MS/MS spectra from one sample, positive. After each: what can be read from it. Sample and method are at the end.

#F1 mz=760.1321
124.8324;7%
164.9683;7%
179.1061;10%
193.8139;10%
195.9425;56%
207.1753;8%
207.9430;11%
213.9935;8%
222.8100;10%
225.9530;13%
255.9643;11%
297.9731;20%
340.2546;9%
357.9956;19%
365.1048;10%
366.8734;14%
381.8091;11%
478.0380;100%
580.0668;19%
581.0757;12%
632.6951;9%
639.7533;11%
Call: Losses from the precursor: C6H12O6 to 580.0668. RT 673 s. CE 35.

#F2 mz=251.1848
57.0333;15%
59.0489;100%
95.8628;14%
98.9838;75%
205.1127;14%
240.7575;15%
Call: Main product ions: 59.0489 C3H7O+, 57.0333 C3H5O+. Ion C12H27O5+, likely [M+H]+ of C12H26O5; structure open. Some main peaks are unassigned, so the spectrum may be mixed. RT 676 s. CE 35.

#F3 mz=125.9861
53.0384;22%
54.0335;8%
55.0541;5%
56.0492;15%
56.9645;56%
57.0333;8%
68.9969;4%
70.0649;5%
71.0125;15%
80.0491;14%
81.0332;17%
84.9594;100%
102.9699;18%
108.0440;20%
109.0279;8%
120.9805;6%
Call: Reads as calcium adduct ion (CaC3H4NO2+). (p = 0.65) The spectrum may be mixed. RT 671 s. CE 35.

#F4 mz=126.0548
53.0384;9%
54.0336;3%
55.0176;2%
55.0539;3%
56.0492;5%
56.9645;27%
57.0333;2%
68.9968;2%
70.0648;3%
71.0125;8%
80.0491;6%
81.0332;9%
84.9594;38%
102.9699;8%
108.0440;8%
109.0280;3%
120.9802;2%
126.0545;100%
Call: Losses from the precursor: H2O to 108.0440, CH3NO to 81.0332, CH2O2 to 80.0491. Fragment formulas: 108.0440 C6H6NO+, 81.0332 C5H5O+, 80.0491 C5H6N+, 71.0125 C3H3O2+, 56.0492 C3H6N+, 53.0384 C4H5+. Ion C6H8NO2+, likely [M+H]+ of C6H7NO2; structure open. RT 673 s. CE 35.

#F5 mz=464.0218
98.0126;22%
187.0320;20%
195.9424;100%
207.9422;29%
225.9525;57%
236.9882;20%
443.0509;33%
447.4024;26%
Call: Reads as inorganic or metal-containing ion. A better scan would help confirm this. (p = 0.78). RT 674 s. CE 35.

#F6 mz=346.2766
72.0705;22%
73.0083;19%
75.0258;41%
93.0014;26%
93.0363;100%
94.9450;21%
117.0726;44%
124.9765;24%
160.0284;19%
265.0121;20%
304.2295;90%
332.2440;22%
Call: Losses from the precursor: C3H6 to 304.2295. Formula candidates: C19H40NO2S+, score 0.16. RT 672 s. CE 35.

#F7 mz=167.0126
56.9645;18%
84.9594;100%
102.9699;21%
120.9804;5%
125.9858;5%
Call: Reads as inorganic or metal-containing ion. (p = 0.80) The spectrum may be mixed. RT 675 s. CE 35.

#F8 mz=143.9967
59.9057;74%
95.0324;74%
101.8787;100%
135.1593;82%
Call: Reads as inorganic or metal-containing ion. A better scan would help confirm this. (p = 0.78). RT 672 s. CE 35.

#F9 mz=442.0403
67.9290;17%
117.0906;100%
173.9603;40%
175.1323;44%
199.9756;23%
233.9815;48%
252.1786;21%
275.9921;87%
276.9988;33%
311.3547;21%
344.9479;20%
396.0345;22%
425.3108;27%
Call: Not annotated. The spectrum may be mixed. RT 673 s. CE 35.

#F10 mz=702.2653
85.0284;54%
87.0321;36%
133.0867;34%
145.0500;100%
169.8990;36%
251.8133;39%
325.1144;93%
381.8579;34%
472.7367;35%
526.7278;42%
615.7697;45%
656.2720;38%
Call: Best ion formula, uncertain: C24H48NO22+. RT 675 s. CE 35.

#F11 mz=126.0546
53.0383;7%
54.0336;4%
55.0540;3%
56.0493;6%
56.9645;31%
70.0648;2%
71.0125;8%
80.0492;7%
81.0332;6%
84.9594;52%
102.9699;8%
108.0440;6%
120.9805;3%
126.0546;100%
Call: Losses from the precursor: H2O to 108.0440, CH3NO to 81.0332, CH2O2 to 80.0492. Main product ions: 80.0492 C5H6N+, 71.0125 C3H3O2+, 56.0493 C3H6N+, 53.0383 C4H5+. Ion C6H8NO2+, likely [M+H]+ of C6H7NO2; structure open. RT 676 s. CE 35.

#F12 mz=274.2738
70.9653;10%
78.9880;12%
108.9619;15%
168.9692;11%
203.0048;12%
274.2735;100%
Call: Best ion formula, uncertain: C16H36NO2+. RT 673 s. CE 35.

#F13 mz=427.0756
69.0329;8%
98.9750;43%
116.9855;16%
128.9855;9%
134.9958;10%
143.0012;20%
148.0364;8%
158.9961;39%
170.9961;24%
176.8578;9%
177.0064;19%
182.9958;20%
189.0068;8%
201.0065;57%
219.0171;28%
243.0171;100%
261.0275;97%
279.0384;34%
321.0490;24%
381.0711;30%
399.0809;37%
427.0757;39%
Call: Reads as metal adduct ion. (p = 0.58). RT 674 s. CE 35.

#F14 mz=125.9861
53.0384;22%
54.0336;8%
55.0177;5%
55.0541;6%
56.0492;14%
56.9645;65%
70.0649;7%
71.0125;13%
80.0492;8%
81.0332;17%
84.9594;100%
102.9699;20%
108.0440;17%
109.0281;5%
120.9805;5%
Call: Reads as calcium adduct ion (CaC3H4NO2+). (p = 0.65) The spectrum may be mixed. RT 675 s. CE 35.

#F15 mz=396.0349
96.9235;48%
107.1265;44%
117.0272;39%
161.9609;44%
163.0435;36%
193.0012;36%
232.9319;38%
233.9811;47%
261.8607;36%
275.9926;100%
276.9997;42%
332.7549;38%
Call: Reads as inorganic or metal-containing ion. A better scan would help confirm this. (p = 0.78). RT 675 s. CE 35.

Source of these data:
Organism or sample type: Homo sapiens
Instrument: Obitrap ID-X Tribrid
Study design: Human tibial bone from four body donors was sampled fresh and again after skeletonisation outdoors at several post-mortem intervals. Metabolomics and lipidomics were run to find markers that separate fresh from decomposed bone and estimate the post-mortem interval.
Decomposition stage: Skeletonised
Material: tibial bone
Method: HILIC, positive ESI, metabolomics
Time: 219 days post-mortem
Clinical group: deceased body donor
Project: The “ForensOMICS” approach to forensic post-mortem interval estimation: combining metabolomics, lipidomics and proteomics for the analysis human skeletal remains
